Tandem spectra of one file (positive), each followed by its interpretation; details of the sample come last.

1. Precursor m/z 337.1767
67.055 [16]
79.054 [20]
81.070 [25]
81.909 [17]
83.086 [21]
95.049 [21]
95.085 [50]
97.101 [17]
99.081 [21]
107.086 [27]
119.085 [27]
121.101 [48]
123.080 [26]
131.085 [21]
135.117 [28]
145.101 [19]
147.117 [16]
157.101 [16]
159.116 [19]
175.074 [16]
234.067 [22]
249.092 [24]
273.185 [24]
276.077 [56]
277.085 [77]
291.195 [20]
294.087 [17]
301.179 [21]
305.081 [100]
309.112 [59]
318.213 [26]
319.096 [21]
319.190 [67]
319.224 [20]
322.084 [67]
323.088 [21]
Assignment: Tentative composition C20H26NaO3+. This scan alone may not settle the call. Eluted at 4.6 min.

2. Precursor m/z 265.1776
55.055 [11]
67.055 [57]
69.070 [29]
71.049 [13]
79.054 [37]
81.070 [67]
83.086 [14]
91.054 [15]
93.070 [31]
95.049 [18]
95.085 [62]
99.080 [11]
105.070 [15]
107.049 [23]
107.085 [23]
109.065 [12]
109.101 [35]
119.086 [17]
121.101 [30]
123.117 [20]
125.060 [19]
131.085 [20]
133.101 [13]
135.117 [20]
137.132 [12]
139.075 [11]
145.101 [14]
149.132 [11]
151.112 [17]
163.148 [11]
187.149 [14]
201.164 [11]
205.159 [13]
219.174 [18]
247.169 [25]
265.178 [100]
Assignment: Low-mass fragments fit 137.132 C10H17+, 135.117 C10H15+, 123.117 C9H15+, 109.101 C8H13+, 99.080 C6H11O+, 95.085 C7H11+, 95.049 C6H7O+, 83.086 C6H11+, 81.070 C6H9+, 71.049 C4H7O+, 69.070 C5H9+, 67.055 C5H7+, 55.055 C4H7+. Eluted at 4.6 min.

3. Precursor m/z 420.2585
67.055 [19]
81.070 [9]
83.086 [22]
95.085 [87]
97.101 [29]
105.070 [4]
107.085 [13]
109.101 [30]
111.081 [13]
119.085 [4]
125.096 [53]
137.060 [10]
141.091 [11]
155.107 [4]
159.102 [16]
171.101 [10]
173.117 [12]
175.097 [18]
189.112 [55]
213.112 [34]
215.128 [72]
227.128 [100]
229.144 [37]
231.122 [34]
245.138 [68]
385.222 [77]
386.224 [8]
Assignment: Tentative composition C20H38NO8+. Eluted at 4.6 min.
Assigned peaks: 67.055: C5H7+; 81.070: C6H9+; 83.086: C6H11+; 95.085: C7H11+; 97.101: C7H13+; 105.070: C8H9+; 107.085: C8H11+; 109.101: C8H13+; 111.081: C7H11O+; 119.085: C9H11+; 125.096: C8H13O+; 137.060: C8H9O2+; 141.091: C8H13O2+; 155.107: C9H15O2+; 159.102: C8H15O3+; 171.101: C9H15O3+; 173.117: C9H17O3+; 175.097: C8H15O4+; 189.112: C9H17O4+; 213.112: C11H17O4+; 215.128: C11H19O4+; 227.128: C12H19O4+ (loss of C8H19NO4); 229.144: C12H21O4+ (loss of C8H17NO4); 231.122: C11H19O5+ (loss of C9H19NO3); 245.138: C12H21O5+ (loss of C8H17NO3); 385.222: C20H33O7+ (loss of H2O + NH3)

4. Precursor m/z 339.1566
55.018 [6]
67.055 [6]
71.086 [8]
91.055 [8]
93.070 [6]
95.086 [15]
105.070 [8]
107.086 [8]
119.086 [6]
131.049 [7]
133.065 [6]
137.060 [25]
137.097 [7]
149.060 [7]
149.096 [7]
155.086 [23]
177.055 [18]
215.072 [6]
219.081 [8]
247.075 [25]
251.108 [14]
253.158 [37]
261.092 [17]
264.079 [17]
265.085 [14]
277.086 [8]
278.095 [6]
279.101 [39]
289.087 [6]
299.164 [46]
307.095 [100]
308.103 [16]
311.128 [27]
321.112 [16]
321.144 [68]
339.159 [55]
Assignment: Low-mass fragments fit 155.086 C12H11+, 149.096 C10H13O+, 137.097 C9H13O+, 137.060 C8H9O2+, 119.086 C9H11+, 107.086 C8H11+, 105.070 C8H9+, 95.086 C7H11+, 93.070 C7H9+, 91.055 C7H7+, 71.086 C5H11+, 67.055 C5H7+, 55.018 C3H3O+. Eluted at 4.6 min.

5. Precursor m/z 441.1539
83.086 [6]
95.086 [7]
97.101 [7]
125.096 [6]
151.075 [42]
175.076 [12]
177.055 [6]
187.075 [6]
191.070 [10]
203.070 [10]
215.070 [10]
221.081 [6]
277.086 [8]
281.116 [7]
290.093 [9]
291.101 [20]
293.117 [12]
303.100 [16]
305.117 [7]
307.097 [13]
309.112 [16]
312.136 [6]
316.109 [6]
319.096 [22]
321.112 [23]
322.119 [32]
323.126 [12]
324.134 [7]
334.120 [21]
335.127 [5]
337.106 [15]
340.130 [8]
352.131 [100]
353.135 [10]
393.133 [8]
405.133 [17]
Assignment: Tentative composition C24H25O8+. (p = 0.56). Eluted at 4.6 min.
Assigned peaks: 83.086: C6H11+; 95.086: C7H11+; 97.101: C7H13+; 125.096: C8H13O+; 151.075: C9H11O2+; 175.076: C11H11O2+; 177.055: C10H9O3+; 187.075: C12H11O2+; 191.070: C11H11O3+; 203.070: C12H11O3+; 215.070: C13H11O3+; 221.081: C12H13O4+; 277.086: C18H13O3+ (loss of C6H12O5); 281.116: C18H17O3+ (loss of C6H8O5); 291.101: C19H15O3+ (loss of C5H10O5); 293.117: C19H17O3+ (loss of C5H8O5); 305.117: C20H17O3+ (loss of C4H8O5); 307.097: C19H15O4+ (loss of C5H10O4); 309.112: C19H17O4+ (loss of C5H8O4); 319.096: C20H15O4+ (loss of C4H10O4); 321.112: C20H17O4+ (loss of C4H8O4); 322.119: C20H18O4+•; 334.120: C21H18O4+•; 335.127: C21H19O4+ (loss of C3H6O4); 337.106: C20H17O5+ (loss of C4H8O3); 352.131: C21H20O5+•; 393.133: C23H21O6+ (loss of CH4O2); 405.133: C24H21O6+ (loss of 2 H2O)

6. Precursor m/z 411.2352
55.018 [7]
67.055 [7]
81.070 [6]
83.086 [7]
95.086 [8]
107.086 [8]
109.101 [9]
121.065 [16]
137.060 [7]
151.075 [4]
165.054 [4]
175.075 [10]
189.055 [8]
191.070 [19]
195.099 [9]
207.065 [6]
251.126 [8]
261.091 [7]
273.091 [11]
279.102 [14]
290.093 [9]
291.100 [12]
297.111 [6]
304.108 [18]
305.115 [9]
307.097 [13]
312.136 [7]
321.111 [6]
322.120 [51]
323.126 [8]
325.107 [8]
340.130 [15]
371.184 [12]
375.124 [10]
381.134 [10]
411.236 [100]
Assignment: Low-mass fragments fit 151.075 C9H11O2+, 137.060 C8H9O2+, 121.065 C8H9O+, 109.101 C8H13+, 107.086 C8H11+, 95.086 C7H11+, 83.086 C6H11+, 81.070 C6H9+, 67.055 C5H7+, 55.018 C3H3O+. Eluted at 4.6 min.

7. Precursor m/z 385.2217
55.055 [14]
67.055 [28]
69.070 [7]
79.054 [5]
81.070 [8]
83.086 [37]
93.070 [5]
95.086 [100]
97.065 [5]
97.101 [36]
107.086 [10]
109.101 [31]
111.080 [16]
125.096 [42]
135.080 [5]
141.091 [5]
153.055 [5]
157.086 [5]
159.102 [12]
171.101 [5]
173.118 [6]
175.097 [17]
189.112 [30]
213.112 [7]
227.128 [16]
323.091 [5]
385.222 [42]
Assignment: Formula candidates: C20H33O7+ (score 0.89, explains 100%). Assuming C20H33O7+: assigned ions: 227.128 C12H19O4+, 213.112 C11H17O4+, 189.112 C9H17O4+, 175.097 C8H15O4+, 173.118 C9H17O3+, 171.101 C9H15O3+, 159.102 C8H15O3+, 157.086 C8H13O3+, 153.055 C8H9O3+, 141.091 C8H13O2+, 135.080 C9H11O+, 125.096 C8H13O+, 111.080 C7H11O+, 109.101 C8H13+, 107.086 C8H11+, 97.101 C7H13+, 97.065 C6H9O+, 95.086 C7H11+, 93.070 C7H9+, 83.086 C6H11+, 81.070 C6H9+, 79.054 C6H7+, 69.070 C5H9+, 67.055 C5H7+, 55.055 C4H7+. Eluted at 4.6 min.

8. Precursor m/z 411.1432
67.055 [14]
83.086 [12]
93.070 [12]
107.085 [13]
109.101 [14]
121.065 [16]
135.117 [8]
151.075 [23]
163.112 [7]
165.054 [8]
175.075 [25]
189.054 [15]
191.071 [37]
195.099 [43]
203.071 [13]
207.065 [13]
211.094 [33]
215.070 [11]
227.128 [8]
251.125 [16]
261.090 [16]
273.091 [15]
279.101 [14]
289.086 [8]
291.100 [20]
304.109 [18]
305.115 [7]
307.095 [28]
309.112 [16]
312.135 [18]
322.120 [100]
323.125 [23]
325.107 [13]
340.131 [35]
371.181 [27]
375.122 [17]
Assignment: Likely formula C23H22O7 ([M+H]+, ion C23H23O7+). (p = 0.75). Eluted at 4.6 min.
Assigned peaks: 67.055: C5H7+; 83.086: C6H11+; 93.070: C7H9+; 107.085: C8H11+; 109.101: C8H13+; 121.065: C8H9O+; 135.117: C10H15+; 151.075: C9H11O2+; 163.112: C11H15O+; 165.054: C9H9O3+; 175.075: C11H11O2+; 189.054: C11H9O3+; 191.071: C11H11O3+; 203.071: C12H11O3+; 207.065: C11H11O4+; 215.070: C13H11O3+ (loss of C10H12O4); 273.091: C19H13O2+ (loss of C4H10O5); 279.101: C18H15O3+ (loss of C5H8O4); 289.086: C19H13O3+ (loss of C4H10O4); 291.100: C19H15O3+ (loss of C4H8O4); 304.109: C20H16O3+•; 307.095: C19H15O4+ (loss of C4H8O3); 309.112: C19H17O4+ (loss of C4H6O3); 312.135: C19H20O4+•; 322.120: C20H18O4+•; 325.107: C19H17O5+ (loss of C4H6O2); 340.131: C20H20O5+•; 375.122: C23H19O5+ (loss of 2 H2O)

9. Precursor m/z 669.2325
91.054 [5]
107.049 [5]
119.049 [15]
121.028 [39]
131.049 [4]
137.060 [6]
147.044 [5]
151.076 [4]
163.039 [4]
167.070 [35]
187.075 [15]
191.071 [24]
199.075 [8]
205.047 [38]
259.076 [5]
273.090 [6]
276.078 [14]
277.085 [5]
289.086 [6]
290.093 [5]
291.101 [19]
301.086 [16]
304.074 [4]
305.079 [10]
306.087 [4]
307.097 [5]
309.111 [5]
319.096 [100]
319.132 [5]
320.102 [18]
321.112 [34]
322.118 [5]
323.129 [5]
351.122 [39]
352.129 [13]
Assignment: Tentative composition C38H37O11+. (p = 0.67). Eluted at 4.7 min.
Assigned peaks: 91.054: C7H7+; 107.049: C7H7O+; 119.049: C8H7O+; 121.028: C7H5O2+; 131.049: C9H7O+; 137.060: C8H9O2+; 147.044: C9H7O2+; 151.076: C9H11O2+; 163.039: C9H7O3+; 167.070: C9H11O3+; 187.075: C12H11O2+; 191.071: C11H11O3+; 199.075: C13H11O2+; 259.076: C18H11O2+; 273.090: C19H13O2+; 276.078: C18H12O3+•; 277.085: C18H13O3+; 289.086: C19H13O3+; 291.101: C19H15O3+; 301.086: C20H13O3+; 307.097: C19H15O4+; 319.096: C20H15O4+; 319.132: C21H19O3+; 321.112: C20H17O4+; 323.129: C20H19O4+; 351.122: C21H19O5+; 352.129: C21H20O5+•

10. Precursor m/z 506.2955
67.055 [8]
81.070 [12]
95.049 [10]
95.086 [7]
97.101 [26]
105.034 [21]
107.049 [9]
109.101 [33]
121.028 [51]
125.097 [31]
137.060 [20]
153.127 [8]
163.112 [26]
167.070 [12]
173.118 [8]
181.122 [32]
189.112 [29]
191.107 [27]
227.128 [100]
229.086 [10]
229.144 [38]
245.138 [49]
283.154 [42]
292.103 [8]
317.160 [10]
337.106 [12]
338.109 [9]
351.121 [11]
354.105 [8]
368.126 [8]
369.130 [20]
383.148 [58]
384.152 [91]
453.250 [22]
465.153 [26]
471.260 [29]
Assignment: Tentative composition C24H44NO10+. (p = 0.53). Eluted at 4.7 min.
Assigned peaks: 67.055: C5H7+; 81.070: C6H9+; 95.049: C6H7O+; 95.086: C7H11+; 97.101: C7H13+; 105.034: C7H5O+; 107.049: C7H7O+; 109.101: C8H13+; 121.028: C7H5O2+; 125.097: C8H13O+; 137.060: C8H9O2+; 153.127: C10H17O+; 163.112: C11H15O+; 167.070: C9H11O3+; 181.122: C11H17O2+; 189.112: C9H17O4+; 191.107: C12H15O2+; 227.128: C12H19O4+; 229.086: C14H13O3+; 229.144: C12H21O4+; 245.138: C12H21O5+; 283.154: C15H23O5+; 292.103: C11H18NO8+; 317.160: C15H25O7+ (loss of C9H19NO3); 338.109: C12H20NO10+ (loss of C12H24); 453.250: C24H37O8+ (loss of 2 H2O + NH3)

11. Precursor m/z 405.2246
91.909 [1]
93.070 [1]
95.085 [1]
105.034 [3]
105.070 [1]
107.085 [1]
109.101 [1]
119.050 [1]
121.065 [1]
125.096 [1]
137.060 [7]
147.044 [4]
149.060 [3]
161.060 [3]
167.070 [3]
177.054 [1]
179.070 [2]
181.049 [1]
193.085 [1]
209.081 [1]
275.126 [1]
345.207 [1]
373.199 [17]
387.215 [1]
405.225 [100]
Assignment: Likely formula C21H34O6 ([M+Na]+, ion C21H34NaO6+). (p = 0.87). Eluted at 4.7 min.
Assigned peaks: 93.070: C7H9+; 95.085: C7H11+; 105.034: C7H5O+; 105.070: C8H9+; 107.085: C8H11+; 109.101: C8H13+; 119.050: C8H7O+; 121.065: C8H9O+; 125.096: C8H13O+; 137.060: C8H9O2+; 147.044: C9H7O2+; 149.060: C9H9O2+; 161.060: C10H9O2+; 167.070: C9H11O3+; 177.054: C10H9O3+; 179.070: C10H11O3+; 181.049: C9H9O4+; 193.085: C11H13O3+; 209.081: C11H13O4+ (loss of C10H21NaO2); 345.207: C21H29O4+ (loss of H5NaO2); 373.199: C20H30NaO5+ (loss of CH4O); 387.215: C21H32NaO5+ (loss of H2O); 405.225: C21H34NaO6+ precursor

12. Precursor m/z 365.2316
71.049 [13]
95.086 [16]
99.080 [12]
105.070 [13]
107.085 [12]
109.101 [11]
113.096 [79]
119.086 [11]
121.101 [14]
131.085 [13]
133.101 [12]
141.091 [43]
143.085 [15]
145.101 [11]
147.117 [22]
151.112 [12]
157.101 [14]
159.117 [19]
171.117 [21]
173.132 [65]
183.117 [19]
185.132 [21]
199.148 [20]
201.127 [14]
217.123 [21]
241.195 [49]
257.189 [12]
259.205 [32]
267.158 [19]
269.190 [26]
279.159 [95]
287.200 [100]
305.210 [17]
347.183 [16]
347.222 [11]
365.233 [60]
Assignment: Likely formula C21H32O5 ([M+H]+, ion C21H33O5+). (p = 0.81). Eluted at 4.7 min.
Assigned peaks: 71.049: C4H7O+; 95.086: C7H11+; 99.080: C6H11O+; 105.070: C8H9+; 107.085: C8H11+; 109.101: C8H13+; 113.096: C7H13O+; 119.086: C9H11+; 121.101: C9H13+; 131.085: C10H11+; 133.101: C10H13+; 141.091: C8H13O2+; 143.085: C11H11+; 145.101: C11H13+; 147.117: C11H15+; 151.112: C10H15O+; 157.101: C12H13+; 159.117: C12H15+; 171.117: C13H15+ (loss of C8H18O5); 173.132: C13H17+ (loss of C8H16O5); 183.117: C14H15+ (loss of C7H18O5); 185.132: C14H17+ (loss of C7H16O5); 199.148: C15H19+ (loss of C6H14O5); 201.127: C14H17O+ (loss of C7H16O4); 217.123: C14H17O2+ (loss of C7H16O3); 241.195: C18H25+ (loss of C3H8O5); 257.189: C18H25O+ (loss of C3H8O4); 259.205: C18H27O+ (loss of C3H6O4); 269.190: C19H25O+ (loss of C2H8O4); 279.159: C16H23O4+ (loss of C5H10O); 287.200: C19H27O2+ (loss of C2H6O3); 305.210: C19H29O3+ (loss of C2H4O2); 347.222: C21H31O4+ (loss of H2O); 365.233: C21H33O5+ precursor

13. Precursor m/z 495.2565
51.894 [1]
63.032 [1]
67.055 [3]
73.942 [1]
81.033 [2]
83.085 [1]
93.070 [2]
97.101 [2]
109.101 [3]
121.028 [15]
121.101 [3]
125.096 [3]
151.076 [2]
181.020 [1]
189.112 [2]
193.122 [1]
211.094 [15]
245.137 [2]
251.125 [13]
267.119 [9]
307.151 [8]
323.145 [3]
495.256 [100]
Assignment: Low-mass fragments fit 125.096 C8H13O+, 121.101 C9H13+, 109.101 C8H13+, 97.101 C7H13+, 93.070 C7H9+, 83.085 C6H11+, 81.033 C5H5O+, 67.055 C5H7+. Eluted at 4.7 min.

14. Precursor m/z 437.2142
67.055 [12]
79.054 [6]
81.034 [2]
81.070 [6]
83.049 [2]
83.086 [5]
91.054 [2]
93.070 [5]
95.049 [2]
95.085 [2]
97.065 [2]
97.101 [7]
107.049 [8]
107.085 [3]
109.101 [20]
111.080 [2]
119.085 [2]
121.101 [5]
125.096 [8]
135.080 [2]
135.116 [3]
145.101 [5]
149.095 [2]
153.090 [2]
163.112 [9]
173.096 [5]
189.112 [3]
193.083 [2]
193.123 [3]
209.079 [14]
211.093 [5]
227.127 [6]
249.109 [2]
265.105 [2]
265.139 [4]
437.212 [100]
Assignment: Likely formula C21H34O8 ([M+Na]+, ion C21H34NaO8+). (p = 0.83). Eluted at 4.7 min.
Structure candidates for C21H34O8 [M+Na]+, most likely first: CCCCCC=CC=CC1CC(C2CC(C(CCCC(=O)OC)OO)OO2)OO1, p=10%; CCCCCC(C=CC=CC=CC1CC(C(CCCC(=O)OC)OO)OO1)OO, p=5%; CCCCCC(C=CC(OO)C1CC(C=CC=CCCCC(=O)OC)OO1)OO, p=4%; other, p=81%
Assigned peaks: 67.055: C5H7+; 79.054: C6H7+; 81.034: C5H5O+; 81.070: C6H9+; 83.049: C5H7O+; 83.086: C6H11+; 91.054: C7H7+; 93.070: C7H9+; 95.049: C6H7O+; 95.085: C7H11+; 97.065: C6H9O+; 97.101: C7H13+; 107.049: C7H7O+; 107.085: C8H11+; 109.101: C8H13+; 111.080: C7H11O+; 119.085: C9H11+; 121.101: C9H13+; 125.096: C8H13O+; 135.080: C9H11O+; 135.116: C10H15+; 145.101: C11H13+; 149.095: C10H13O+; 153.090: C9H13O2+; 163.112: C11H15O+; 173.096: C12H13O+; 189.112: C9H17O4+; 193.083: C9H14NaO3+; 193.123: C12H17O2+; 209.079: C9H14NaO4+; 227.127: C12H19O4+; 249.109: C12H18NaO4+ (loss of C9H16O4); 265.105: C12H18NaO5+ (loss of C9H16O3); 437.212: C21H34NaO8+ precursor

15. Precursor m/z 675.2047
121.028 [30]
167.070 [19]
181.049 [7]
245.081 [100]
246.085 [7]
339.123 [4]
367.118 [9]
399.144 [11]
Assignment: Tentative composition C36H35O13+. (p = 0.61). Eluted at 4.7 min.
Assigned peaks: 121.028: C7H5O2+; 167.070: C9H11O3+; 181.049: C9H9O4+; 245.081: C14H13O4+; 339.123: C20H19O5+; 367.118: C21H19O6+; 399.144: C22H23O7+

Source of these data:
Mass spectrometer: Q Exactive
Preparation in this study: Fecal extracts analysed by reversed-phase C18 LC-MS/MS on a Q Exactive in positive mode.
Run type: medium control
Data set: ONR Primary - Rat - fecal
Accession: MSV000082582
